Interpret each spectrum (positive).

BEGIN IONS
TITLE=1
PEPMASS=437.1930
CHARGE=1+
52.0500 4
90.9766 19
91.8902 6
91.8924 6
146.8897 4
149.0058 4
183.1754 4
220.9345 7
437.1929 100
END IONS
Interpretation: Ion formula probably C24H30NaO6+. This ion alone may not settle the call. Eluted at 289 s.

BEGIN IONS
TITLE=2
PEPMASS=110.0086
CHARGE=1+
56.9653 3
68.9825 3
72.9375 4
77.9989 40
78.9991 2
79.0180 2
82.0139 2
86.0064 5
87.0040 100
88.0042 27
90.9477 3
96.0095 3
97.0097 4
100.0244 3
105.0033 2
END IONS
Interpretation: Reads as magnesium adduct ion (MgC3H4NO2+). Estimated probability 0.94. Eluted at 302 s.

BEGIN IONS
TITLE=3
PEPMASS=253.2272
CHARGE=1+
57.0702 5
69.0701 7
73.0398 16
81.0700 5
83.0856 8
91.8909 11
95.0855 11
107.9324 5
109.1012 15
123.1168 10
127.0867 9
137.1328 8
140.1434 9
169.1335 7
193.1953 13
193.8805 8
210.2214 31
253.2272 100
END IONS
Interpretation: Ion formula probably C15H29N2O+. Estimated probability 0.88. Eluted at 305 s.
Annotated peaks: 253.2272 C15H29N2O+ (precursor) | 210.2214 C14H28N+ (loss of HNCO) | 193.1953 C14H25+ (loss of CH4N2O) | 169.1335 C9H17N2O+ (loss of C6H12) | 140.1434 C9H18N+ | 137.1328 C10H17+ | 127.0867 C6H11N2O+ | 123.1168 C9H15+ | 109.1012 C8H13+ | 95.0855 C7H11+ | 83.0856 C6H11+ | 81.0700 C6H9+ | 73.0398 C2H5N2O+ | 69.0701 C5H9+ | 57.0702 C4H9+

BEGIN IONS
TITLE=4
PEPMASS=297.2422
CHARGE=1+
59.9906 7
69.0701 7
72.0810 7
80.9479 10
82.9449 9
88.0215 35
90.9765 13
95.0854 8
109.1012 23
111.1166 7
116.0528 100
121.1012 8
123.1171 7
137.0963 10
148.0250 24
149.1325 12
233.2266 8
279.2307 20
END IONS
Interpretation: Ion formula C18H33O3+; adduct and structure open. Much of the strong signal is not assigned to this ion. Eluted at 320 s.

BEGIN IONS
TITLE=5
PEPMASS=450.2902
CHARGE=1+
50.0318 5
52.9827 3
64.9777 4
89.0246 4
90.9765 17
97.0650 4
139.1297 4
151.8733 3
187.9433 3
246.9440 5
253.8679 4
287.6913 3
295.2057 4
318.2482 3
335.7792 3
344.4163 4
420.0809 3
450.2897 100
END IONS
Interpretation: Losses from the precursor: C5H8O4 to 318.2482. Fragments with one fitting formula: 97.0650 C6H9O+. Eluted at 315 s.

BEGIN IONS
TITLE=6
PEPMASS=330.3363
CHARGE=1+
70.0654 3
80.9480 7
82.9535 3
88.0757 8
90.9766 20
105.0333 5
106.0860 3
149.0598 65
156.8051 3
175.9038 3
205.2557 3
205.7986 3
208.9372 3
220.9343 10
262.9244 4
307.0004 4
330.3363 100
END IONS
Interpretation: Ion formula C20H44NO2+; adduct and structure open. This scan alone may not settle the call. Eluted at 309 s.

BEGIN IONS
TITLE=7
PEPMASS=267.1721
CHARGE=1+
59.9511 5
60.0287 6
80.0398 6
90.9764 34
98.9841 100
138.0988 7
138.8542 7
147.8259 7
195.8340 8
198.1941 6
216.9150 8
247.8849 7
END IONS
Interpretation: C12H28O4P+; most likely C12H27O4P as [M+H]+. No structure assigned. Class: Organic phosphoric acids and derivatives. Estimated probability 0.72. Eluted at 317 s.
Possible structures for C12H27O4P [M+H]+ (probability): Tributyl phosphate, CCCCOP(=O)(OCCCC)OCCCC 0.13 | Triisobutyl phosphate, CC(C)COP(=O)(OCC(C)C)OCC(C)C 0.07 | not listed 0.80
Annotated peaks: 98.9841 H4O4P+

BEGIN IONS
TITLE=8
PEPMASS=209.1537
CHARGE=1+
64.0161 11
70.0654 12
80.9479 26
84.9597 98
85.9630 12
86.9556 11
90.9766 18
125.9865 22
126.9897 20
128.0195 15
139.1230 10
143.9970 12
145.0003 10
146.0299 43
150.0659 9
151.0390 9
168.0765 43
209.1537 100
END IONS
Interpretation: Fragments with one fitting formula: 139.1230 C8H15N2+. Eluted at 296 s.

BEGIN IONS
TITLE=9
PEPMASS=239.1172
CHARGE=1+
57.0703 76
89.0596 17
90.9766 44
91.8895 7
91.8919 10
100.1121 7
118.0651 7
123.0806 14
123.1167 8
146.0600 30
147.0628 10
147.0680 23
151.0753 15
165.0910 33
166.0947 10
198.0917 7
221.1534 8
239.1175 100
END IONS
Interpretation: Ion formula probably C15H15N2O+. May be an in-source fragment. Eluted at 316 s.

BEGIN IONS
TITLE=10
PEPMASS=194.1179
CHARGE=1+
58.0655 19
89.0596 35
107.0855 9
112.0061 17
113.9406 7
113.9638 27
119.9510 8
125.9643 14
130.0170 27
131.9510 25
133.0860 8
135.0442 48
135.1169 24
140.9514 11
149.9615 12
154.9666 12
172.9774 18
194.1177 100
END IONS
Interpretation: Ion formula C11H16NO2+; adduct and structure open. This scan alone may not settle the call. Eluted at 318 s.

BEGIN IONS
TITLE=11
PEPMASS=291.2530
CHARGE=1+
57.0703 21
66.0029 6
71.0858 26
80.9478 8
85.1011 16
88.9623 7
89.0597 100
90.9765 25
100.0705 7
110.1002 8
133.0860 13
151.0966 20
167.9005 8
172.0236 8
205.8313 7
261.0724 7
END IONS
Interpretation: [M+H]+ of C16H34O4; probably 2-[2-(2-decoxyethoxy)ethoxy]ethanol, CCCCCCCCCCOCCOCCOCCO or a near isomer. Class: Organooxygen compounds. Estimated probability 0.73. Eluted at 324 s.
Possible structures for C16H34O4 [M+H]+ (probability): 2-[2-(2-decoxyethoxy)ethoxy]ethanol, CCCCCCCCCCOCCOCCOCCO 0.73 | not listed 0.27
Annotated peaks: 151.0966 C6H15O4+ | 85.1011 C6H13+ | 71.0858 C5H11+ | 57.0703 C4H9+

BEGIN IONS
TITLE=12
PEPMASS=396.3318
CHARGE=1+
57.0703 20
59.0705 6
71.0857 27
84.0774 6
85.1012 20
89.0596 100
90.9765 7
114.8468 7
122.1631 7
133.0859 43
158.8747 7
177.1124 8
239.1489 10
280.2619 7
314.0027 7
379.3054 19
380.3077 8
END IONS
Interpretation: [M+NH4]+ of C20H42O6; a weak lead is 2-[2-[2-[2-(2-decoxyethoxy)ethoxy]ethoxy]ethoxy]ethanol, CCCCCCCCCCOCCOCCOCCOCCOCCO or something close to it. Class: Organooxygen compounds. Estimated probability 0.50. Eluted at 323 s.
Possible structures for C20H42O6 [M+NH4]+ (probability): 2-[2-[2-[2-(2-decoxyethoxy)ethoxy]ethoxy]ethoxy]ethanol, CCCCCCCCCCOCCOCCOCCOCCOCCO 0.50 | CCCCC(C)CCCCOCCOCCOCCOCCOCCO 0.06 | CCCCCCC(C)CCOCCOCCOCCOCCOCCO 0.05 | CC(C)CCCCCCCOCCOCCOCCOCCOCCO 0.04 | CCCCCC(C)CCCOCCOCCOCCOCCOCCO 0.04 | not listed 0.31
Annotated peaks: 379.3054 C20H43O6+ (loss of NH3) | 239.1489 C10H23O6+ | 177.1124 C8H17O4+ | 133.0859 C6H13O3+ | 89.0596 C4H9O2+ | 85.1012 C6H13+ | 71.0857 C5H11+ | 57.0703 C4H9+

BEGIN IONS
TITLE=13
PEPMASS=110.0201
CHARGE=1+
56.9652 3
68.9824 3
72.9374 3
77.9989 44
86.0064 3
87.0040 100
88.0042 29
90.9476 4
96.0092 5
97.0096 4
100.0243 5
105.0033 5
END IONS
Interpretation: Reads as magnesium adduct ion (MgC2H4N3O+). Estimated probability 0.91. Eluted at 291 s.

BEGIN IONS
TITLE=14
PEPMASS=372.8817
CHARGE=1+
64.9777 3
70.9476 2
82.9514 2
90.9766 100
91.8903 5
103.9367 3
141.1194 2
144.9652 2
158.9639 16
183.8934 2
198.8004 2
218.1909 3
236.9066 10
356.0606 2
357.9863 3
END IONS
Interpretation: Likely inorganic or metal-containing ion. Estimated probability 0.80. Eluted at 319 s.

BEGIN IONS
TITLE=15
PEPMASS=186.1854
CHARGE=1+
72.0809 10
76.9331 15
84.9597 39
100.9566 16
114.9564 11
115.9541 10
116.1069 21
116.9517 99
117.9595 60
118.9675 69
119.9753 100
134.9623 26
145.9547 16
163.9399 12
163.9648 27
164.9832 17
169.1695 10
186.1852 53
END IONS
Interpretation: Ion formula probably C11H24NO+. Much of the strong signal is not assigned to this ion. Eluted at 291 s.

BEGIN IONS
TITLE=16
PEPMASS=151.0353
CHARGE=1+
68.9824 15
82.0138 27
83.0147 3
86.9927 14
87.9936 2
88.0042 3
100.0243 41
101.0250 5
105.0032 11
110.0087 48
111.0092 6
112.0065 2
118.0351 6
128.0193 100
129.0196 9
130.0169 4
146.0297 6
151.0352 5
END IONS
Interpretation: Reads as magnesium adduct ion (MgC5H7N2O2+). Estimated probability 0.79. Eluted at 321 s.

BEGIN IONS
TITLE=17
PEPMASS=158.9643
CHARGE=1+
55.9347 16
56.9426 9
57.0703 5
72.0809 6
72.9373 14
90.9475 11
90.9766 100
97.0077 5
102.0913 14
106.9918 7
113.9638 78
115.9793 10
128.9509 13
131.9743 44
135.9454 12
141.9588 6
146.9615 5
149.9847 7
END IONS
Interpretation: Likely inorganic or metal-containing ion. Estimated probability 0.80. Eluted at 289 s.

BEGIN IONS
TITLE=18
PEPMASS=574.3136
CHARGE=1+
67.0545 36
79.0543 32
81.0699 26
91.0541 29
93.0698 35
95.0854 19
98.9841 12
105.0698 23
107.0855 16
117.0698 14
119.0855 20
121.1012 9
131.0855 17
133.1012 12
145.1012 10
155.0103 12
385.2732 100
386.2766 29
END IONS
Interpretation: A weak lead: LPG 22:6, C28H45O9P, [M+NH4]+. Estimated probability 0.55. Eluted at 321 s.
Annotated peaks: 385.2732 C25H37O3+ | 155.0103 C3H8O5P+ | 145.1012 C11H13+ | 133.1012 C10H13+ | 131.0855 C10H11+ | 121.1012 C9H13+ | 119.0855 C9H11+ | 117.0698 C9H9+ | 107.0855 C8H11+ | 105.0698 C8H9+ | 98.9841 H4O4P+ | 95.0854 C7H11+ | 93.0698 C7H9+ | 91.0541 C7H7+ | 81.0699 C6H9+ | 79.0543 C6H7+ | 67.0545 C5H7+

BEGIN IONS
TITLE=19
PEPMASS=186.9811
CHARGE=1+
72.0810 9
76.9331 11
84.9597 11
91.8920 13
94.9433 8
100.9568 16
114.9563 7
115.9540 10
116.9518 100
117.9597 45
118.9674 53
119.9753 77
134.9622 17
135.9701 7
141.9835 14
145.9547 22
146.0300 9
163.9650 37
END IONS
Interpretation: Likely inorganic or metal-containing ion. Estimated probability 0.80. Eluted at 317 s.

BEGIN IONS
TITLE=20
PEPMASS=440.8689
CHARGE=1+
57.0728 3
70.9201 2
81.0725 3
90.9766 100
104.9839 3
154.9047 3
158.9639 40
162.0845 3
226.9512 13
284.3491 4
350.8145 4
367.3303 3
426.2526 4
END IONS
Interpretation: Likely inorganic or metal-containing ion. Estimated probability 0.80. Eluted at 293 s.

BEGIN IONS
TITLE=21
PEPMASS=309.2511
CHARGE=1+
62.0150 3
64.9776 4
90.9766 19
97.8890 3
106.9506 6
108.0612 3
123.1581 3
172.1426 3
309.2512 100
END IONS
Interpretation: Ion formula probably C16H34N2NaO2+. This ion alone may not settle the call. Eluted at 300 s.

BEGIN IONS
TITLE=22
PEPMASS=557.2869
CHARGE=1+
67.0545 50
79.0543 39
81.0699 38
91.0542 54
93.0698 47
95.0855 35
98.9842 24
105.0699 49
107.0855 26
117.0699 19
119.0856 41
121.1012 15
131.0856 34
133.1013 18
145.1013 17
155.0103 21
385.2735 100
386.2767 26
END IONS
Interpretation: A weak lead: LPG 22:6, C28H45O9P, [M+H]+. Estimated probability 0.63. Eluted at 322 s.
Annotated peaks: 385.2735 C25H37O3+ | 155.0103 C3H8O5P+ | 145.1013 C11H13+ | 133.1013 C10H13+ | 131.0856 C10H11+ | 121.1012 C9H13+ | 119.0856 C9H11+ | 117.0699 C9H9+ | 107.0855 C8H11+ | 105.0699 C8H9+ | 98.9842 H4O4P+ | 95.0855 C7H11+ | 93.0698 C7H9+ | 91.0542 C7H7+ | 81.0699 C6H9+ | 79.0543 C6H7+ | 67.0545 C5H7+

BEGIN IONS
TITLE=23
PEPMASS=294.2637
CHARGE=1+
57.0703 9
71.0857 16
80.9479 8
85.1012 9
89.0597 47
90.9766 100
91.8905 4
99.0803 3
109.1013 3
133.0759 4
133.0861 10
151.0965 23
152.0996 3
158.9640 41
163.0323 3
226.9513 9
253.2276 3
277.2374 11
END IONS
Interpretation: C15H36NO4+; most likely C15H32O4 as [M+NH4]+. No structure assigned. Much of the strong signal is not assigned to this ion. Eluted at 303 s.

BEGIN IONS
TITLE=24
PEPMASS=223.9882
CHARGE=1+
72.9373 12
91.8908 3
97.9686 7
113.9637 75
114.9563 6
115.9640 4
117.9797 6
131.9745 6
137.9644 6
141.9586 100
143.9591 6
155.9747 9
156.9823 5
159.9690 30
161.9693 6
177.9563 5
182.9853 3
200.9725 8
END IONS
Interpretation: Likely inorganic or metal-containing ion. Estimated probability 0.80. Eluted at 318 s.

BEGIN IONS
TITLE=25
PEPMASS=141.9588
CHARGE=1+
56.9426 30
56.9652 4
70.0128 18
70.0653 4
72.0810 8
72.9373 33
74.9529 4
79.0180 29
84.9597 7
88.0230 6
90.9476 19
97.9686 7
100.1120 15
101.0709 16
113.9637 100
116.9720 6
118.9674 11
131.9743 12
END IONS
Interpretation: Likely inorganic or metal-containing ion. Estimated probability 0.80. Eluted at 319 s.

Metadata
Source: Mus sp.
Mass spectrometer: Q Exactive
Material: small intestine lumen contents
Dataset: Mice GI lumen contents
